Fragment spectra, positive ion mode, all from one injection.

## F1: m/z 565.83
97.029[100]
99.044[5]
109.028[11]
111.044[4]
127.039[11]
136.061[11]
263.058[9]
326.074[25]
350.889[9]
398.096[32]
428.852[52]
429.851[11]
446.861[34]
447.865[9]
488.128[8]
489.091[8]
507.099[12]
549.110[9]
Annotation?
Likely inorganic or metal-containing ion. A better scan would help confirm this. Observed at 344 s.

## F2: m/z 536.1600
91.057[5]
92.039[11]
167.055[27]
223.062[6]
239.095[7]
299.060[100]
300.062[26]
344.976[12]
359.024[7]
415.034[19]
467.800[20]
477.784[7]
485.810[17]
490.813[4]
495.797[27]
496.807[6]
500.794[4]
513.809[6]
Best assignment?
Likely siloxane background ion. Observed at 346 s.

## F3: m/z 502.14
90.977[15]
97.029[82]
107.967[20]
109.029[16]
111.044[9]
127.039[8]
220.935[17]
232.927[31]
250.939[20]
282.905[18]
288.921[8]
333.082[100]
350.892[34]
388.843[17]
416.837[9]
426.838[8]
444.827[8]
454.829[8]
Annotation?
By mass alone: 127.039 C6H7O3+, 109.029 C6H5O2+, 97.029 C5H5O2+. Observed at 347 s.

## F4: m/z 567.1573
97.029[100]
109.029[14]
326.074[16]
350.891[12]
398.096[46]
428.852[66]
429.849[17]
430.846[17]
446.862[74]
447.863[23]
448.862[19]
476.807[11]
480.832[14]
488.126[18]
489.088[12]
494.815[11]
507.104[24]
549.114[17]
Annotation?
By mass alone: 109.029 C6H5O2+, 97.029 C5H5O2+. Observed at 349 s.

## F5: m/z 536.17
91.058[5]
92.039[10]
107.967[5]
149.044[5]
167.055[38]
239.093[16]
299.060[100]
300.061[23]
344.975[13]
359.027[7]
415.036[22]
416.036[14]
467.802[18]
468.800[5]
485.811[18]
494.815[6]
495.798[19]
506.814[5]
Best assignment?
Likely siloxane background ion. Observed at 352 s.

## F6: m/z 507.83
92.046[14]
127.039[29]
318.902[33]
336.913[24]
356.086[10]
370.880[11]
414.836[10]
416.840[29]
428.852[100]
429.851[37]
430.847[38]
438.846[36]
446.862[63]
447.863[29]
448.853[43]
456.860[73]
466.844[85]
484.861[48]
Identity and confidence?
Likely inorganic or metal-containing ion. Observed at 356 s.

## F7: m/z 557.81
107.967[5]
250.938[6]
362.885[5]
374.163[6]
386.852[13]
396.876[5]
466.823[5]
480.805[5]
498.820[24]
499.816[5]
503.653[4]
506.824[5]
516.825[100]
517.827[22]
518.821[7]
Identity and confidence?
Likely inorganic or metal-containing ion. Observed at 360 s.

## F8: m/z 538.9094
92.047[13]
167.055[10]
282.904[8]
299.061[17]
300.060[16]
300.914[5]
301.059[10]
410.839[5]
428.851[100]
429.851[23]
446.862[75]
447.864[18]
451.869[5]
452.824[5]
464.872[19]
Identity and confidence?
Likely inorganic or metal-containing ion. Observed at 362 s.

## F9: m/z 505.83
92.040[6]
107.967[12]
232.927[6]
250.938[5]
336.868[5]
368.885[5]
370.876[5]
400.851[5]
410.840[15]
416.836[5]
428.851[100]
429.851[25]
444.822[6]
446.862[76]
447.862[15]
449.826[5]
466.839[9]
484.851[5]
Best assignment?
Likely inorganic or metal-containing ion. Observed at 364 s.

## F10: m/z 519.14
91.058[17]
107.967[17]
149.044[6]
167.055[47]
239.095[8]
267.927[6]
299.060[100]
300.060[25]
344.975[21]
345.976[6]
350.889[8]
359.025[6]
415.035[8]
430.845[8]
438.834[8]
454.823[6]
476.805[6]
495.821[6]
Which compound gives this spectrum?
Likely siloxane background ion. Observed at 369 s.

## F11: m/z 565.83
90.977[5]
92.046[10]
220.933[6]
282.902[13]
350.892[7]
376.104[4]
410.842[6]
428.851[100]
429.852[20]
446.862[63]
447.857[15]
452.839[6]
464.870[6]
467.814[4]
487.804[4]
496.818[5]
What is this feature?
Likely inorganic or metal-containing ion. Observed at 372 s.

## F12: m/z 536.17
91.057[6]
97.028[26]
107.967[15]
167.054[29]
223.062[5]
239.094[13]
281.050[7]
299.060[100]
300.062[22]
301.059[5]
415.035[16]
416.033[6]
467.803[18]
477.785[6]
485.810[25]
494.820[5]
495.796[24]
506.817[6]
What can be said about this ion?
Likely siloxane background ion. Observed at 374 s.

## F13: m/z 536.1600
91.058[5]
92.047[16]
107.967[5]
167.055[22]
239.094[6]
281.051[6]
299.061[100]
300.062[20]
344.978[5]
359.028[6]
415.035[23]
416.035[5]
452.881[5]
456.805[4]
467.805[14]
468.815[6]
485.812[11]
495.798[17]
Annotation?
Likely siloxane background ion. Observed at 381 s.

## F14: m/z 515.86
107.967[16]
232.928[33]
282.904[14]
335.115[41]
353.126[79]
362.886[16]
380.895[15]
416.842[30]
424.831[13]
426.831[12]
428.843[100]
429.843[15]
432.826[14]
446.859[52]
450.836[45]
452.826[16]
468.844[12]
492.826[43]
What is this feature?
Likely inorganic or metal-containing ion. Observed at 385 s.

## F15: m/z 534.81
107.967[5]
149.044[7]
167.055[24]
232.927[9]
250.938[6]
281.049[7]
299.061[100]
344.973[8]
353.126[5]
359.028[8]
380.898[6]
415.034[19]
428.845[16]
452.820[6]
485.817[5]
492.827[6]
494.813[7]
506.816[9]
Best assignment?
Likely inorganic or metal-containing ion. Observed at 386 s.

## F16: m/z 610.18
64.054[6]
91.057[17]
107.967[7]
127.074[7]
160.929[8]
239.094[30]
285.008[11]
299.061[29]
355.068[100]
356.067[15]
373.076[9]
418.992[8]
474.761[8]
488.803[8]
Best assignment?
Likely siloxane background ion. Observed at 388 s.

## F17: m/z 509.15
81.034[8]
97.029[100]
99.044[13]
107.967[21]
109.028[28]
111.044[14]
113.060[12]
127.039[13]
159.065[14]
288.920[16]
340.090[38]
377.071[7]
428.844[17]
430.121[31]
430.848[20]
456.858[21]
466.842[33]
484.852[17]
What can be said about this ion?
By mass alone: 99.044 C5H7O2+, 97.029 C5H5O2+, 81.034 C5H5O+. Observed at 392 s.

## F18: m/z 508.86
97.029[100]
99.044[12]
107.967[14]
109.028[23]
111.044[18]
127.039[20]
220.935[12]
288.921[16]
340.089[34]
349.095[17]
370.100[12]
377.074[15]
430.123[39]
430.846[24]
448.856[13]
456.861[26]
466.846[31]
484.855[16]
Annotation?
By mass alone: 97.029 C5H5O2+. Observed at 392 s.

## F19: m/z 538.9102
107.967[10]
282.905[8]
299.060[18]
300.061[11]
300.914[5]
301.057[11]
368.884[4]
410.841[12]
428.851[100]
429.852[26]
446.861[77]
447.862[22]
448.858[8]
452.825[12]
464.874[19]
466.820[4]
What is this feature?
Likely inorganic or metal-containing ion. Observed at 393 s.

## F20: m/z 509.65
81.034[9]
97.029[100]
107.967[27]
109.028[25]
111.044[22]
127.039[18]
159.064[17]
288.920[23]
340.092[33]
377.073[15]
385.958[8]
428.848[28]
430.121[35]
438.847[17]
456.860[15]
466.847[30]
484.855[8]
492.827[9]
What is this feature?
By mass alone: 97.029 C5H5O2+, 81.034 C5H5O+. Observed at 394 s.

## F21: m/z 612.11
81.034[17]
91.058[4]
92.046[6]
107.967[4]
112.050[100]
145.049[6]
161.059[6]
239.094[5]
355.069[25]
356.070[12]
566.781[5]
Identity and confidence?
By mass alone: 112.050 C4H6N3O+, 81.034 C5H5O+. Observed at 404 s.

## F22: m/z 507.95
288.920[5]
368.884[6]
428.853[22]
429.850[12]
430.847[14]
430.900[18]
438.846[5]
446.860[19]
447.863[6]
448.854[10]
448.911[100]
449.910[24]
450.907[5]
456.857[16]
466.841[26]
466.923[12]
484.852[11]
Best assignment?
Likely inorganic or metal-containing ion. Observed at 416 s.

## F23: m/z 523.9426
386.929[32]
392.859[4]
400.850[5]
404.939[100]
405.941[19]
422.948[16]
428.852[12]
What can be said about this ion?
Likely inorganic or metal-containing ion. Observed at 422 s.

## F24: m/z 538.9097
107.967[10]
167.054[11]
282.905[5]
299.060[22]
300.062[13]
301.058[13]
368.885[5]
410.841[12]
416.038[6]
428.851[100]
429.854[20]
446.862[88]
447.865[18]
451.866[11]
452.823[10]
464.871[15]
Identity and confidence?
Likely inorganic or metal-containing ion. Observed at 424 s.

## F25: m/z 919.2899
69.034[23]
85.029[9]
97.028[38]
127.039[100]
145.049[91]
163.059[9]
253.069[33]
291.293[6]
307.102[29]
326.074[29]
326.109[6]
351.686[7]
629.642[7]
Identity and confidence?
By mass alone: 85.029 C4H5O2+, 69.034 C4H5O+. Observed at 440 s.

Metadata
Organism: Nostoc punctiforme
MS platform: Q Exactive
Preparation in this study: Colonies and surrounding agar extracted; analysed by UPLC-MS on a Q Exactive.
Run details: extract: agar surrounding colonies; strain: ATCC 29133 (PCC 73102); genotype: pks2 knockout
Title: Nostoc punctiforme ATCC 29133
